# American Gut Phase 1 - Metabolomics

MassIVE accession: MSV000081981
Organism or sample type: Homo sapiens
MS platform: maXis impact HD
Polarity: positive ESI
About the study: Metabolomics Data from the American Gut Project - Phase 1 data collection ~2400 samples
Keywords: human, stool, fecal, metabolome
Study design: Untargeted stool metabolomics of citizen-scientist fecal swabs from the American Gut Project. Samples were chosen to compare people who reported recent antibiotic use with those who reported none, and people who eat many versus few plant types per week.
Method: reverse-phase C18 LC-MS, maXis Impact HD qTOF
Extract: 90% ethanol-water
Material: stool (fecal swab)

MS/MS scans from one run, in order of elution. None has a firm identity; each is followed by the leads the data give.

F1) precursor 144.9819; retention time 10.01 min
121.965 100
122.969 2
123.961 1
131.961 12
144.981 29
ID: Reads as inorganic or metal-containing ion.

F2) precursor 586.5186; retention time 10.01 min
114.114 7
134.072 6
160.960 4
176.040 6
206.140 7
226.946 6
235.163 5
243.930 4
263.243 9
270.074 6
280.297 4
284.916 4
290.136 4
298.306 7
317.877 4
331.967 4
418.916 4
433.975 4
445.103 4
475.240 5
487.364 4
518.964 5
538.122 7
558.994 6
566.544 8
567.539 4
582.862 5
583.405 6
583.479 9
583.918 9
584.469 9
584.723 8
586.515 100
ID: Ion formula probably C38H68NO3+. This scan alone may not settle the call.

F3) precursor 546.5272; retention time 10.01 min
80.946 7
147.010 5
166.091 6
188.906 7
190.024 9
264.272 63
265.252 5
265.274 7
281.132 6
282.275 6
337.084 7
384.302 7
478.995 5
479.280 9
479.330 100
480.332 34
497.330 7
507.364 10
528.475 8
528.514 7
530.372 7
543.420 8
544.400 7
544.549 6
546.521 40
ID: Ion formula probably C36H68NO2+. This scan alone may not settle the call. Much of the strong signal is not assigned to this ion.

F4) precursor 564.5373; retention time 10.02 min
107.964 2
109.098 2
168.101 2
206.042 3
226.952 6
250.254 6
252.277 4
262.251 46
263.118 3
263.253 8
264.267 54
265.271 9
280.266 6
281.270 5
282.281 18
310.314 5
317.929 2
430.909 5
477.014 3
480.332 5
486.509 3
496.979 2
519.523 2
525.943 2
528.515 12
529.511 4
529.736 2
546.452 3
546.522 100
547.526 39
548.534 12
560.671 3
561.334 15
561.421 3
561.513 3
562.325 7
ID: Composition C36H70NO3+; not identified further. This scan alone may not settle the call.
Assigned peaks: 262.251 C18H32N+; 264.267 C18H34N+; 546.522 C36H68NO2+ loss of H2O

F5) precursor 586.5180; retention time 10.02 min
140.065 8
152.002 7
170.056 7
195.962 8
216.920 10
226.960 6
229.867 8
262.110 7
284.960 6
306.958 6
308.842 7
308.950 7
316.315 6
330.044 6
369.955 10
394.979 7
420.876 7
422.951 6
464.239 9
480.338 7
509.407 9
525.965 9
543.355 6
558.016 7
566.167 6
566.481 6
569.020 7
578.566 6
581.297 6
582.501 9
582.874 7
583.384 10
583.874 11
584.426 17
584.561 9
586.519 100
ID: Ion formula probably C38H68NO3+. This scan alone may not settle the call.

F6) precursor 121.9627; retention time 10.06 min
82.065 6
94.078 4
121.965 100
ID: Reads as inorganic or metal-containing ion. This scan alone may not settle the call.

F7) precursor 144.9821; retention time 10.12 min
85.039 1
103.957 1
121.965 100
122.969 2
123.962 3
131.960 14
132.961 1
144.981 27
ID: Reads as inorganic or metal-containing ion.

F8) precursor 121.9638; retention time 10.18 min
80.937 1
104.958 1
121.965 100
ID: Reads as inorganic or metal-containing ion. This scan alone may not settle the call.
